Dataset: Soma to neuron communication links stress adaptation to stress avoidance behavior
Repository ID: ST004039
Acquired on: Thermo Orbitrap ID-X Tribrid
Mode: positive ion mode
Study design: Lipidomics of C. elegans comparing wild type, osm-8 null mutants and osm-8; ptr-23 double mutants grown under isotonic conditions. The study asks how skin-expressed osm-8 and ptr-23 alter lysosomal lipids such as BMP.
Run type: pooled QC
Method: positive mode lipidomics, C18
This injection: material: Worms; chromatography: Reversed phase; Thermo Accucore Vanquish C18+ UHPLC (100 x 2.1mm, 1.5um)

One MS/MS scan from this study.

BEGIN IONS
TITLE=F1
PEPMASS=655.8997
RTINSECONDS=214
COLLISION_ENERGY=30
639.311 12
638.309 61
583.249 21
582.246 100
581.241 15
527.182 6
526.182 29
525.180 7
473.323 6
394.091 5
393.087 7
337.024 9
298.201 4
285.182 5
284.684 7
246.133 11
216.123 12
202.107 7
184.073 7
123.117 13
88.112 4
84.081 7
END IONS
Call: By mass alone: 123.117 C9H15+, 84.081 C5H10N+. The spectrum may be mixed.
